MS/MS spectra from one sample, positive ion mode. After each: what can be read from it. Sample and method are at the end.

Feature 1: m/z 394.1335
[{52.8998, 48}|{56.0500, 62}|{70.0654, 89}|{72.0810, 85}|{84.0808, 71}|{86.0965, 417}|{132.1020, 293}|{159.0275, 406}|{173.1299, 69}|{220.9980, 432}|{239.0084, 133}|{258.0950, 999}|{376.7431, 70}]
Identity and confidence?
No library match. No formula scored well. Small ions: 132.1020 C6H14NO2+, 86.0965 C5H12N+, 84.0808 C5H10N+, 72.0810 C4H10N+, 70.0654 C4H8N+, 56.0500 C3H6N+. Eluted at 0.4 min.

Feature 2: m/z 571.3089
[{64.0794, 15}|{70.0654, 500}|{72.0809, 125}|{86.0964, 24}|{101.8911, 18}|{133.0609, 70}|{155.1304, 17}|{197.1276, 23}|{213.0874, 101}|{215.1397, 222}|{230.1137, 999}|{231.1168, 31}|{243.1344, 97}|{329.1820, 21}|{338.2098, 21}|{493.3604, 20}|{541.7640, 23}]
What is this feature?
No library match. No formula scored well. Small ions: 72.0809 C4H10N+, 70.0654 C4H8N+. Eluted at 2.1 min.

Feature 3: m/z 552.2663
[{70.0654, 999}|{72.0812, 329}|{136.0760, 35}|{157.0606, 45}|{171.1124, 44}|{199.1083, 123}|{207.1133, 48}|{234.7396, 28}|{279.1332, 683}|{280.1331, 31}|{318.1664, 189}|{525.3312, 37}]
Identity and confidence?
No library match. No formula scored well. Small ions: 72.0812 C4H10N+, 70.0654 C4H8N+. Eluted at 2.3 min.

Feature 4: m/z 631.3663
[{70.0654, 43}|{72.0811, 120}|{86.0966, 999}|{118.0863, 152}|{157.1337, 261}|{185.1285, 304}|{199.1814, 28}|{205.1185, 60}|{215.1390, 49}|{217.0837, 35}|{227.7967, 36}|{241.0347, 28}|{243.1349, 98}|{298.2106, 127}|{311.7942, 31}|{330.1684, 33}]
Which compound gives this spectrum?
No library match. Tentative formulas, best first: C28H51N6O10+ (score 0.35, explains 90%). Small ions: 157.1337 C8H17N2O+, 118.0863 C5H12NO2+, 86.0966 C5H12N+, 72.0811 C4H10N+. Eluted at 3.0 min.

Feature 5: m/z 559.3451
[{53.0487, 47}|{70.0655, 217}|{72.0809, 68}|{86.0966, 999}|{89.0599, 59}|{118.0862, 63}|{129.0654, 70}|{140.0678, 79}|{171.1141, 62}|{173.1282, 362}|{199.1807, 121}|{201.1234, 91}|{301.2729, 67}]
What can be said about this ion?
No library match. No formula scored well. Small ions: 129.0654 C5H9N2O2+, 118.0862 C5H12NO2+, 89.0599 C4H9O2+, 86.0966 C5H12N+, 72.0809 C4H10N+, 70.0655 C4H8N+. Eluted at 3.2 min.

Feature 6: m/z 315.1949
[{59.0497, 40} [C3H7O+]|{81.0698, 44} [C6H9+]|{87.0429, 30}|{95.0855, 53} [C7H11+]|{105.0335, 172} [C7H5O+]|{107.0857, 163} [C8H11+]|{119.0854, 59} [C9H11+]|{133.1021, 48} [C10H13+]|{145.1012, 42} [C11H13+]|{149.0599, 999} [C9H9O2+]|{149.0958, 56} [C10H13O+]|{155.0856, 45} [C12H11+]|{157.1007, 49} [C12H13+]|{159.1174, 54} [C12H15+]|{175.1122, 47} [C12H15O+]|{185.1327, 42} [C14H17+]|{195.1171, 37}|{227.1431, 77} [C16H19O+ (C4H8O2 lost)]|{232.9283, 164}|{251.1794, 158} [C19H23+ (CH2O2 + H2O lost)]|{269.1902, 239} [C19H25O+ (CH2O2 lost)]|{279.2120, 238}|{297.1888, 54}|{297.2214, 189}|{315.1962, 205} [precursor]]
What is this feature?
Tentatively CC(C)c1ccc2c(c1)C(=O)CC1C(C)(C(=O)O)CCCC21C or a related isomer (C20H26O3, [M+H]+). Eluted at 3.5 min.
Structure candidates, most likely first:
  CC(C)c1ccc2c(c1)C(=O)CC1C(C)(C(=O)O)CCCC21C as [M+H]+, p=22%
  CC(C)(O)c1ccc2c(c1)C(O)CC1C(C)(C(=O)O)CCCC21C as [M+H-H2O]+, p=13%
  12-Oxograndiflorenic acid, C=C1CC23CCC4C(C)(C(=O)O)CCCC4(C)C2=CC(=O)C1C3 as [M+H]+, p=7%
  CC(C)(O)c1cc(O)c2c(c1)CCC1C(C)(C(=O)O)CCCC21C as [M+H-H2O]+, p=6%
  not listed, p=52%

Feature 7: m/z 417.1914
[{72.0813, 43}|{81.0698, 60} [C6H9+]|{150.1374, 43}|{195.0996, 56} [C9H16NaO3+]|{198.0000, 41}|{301.2129, 240}|{317.2085, 421}|{318.2150, 56}|{319.2246, 999} [C18H32NaO3+ (H2O4S lost)]|{320.2275, 203}|{335.2191, 93} [C18H32NaO4+ (H2O3S lost)]]
Annotation?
Ion formula probably C18H34NaO7S+. Eluted at 3.7 min.
Structure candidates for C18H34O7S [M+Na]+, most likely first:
  8-(3-octyloxiran-2-yl)-8-sulfooctaneperoxoic acid, CCCCCCCCC1OC1C(CCCCCCC(=O)OO)S(=O)(=O)O, p=8%
  9-(3-heptyloxiran-2-yl)-9-sulfononaneperoxoic acid, CCCCCCCC1OC1C(CCCCCCCC(=O)OO)S(=O)(=O)O, p=7%
  10-hydroxy-11-(3-pentyloxiran-2-yl)-9-sulfoundecanoic acid, CCCCCC1OC1CC(O)C(CCCCCCCC(=O)O)S(=O)(=O)O, p=6%
  not listed, p=79%

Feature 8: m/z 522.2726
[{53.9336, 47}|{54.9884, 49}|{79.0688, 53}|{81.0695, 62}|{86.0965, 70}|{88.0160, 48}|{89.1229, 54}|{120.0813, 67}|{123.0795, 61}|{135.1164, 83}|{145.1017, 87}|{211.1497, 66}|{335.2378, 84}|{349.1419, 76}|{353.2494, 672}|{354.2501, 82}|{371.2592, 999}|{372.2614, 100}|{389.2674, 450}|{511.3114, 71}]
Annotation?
Ion formula C24H44NO9S+; adduct and structure open. Eluted at 3.8 min.

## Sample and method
Species: Mus musculus
Mass spectrometer: Q Exactive
Preparation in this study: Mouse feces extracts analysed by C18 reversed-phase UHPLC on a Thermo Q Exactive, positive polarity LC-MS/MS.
Sample metadata: genotype: wild type; medium: high-fat diet; material: feces
Dataset: SEED - Fpr1
Tags: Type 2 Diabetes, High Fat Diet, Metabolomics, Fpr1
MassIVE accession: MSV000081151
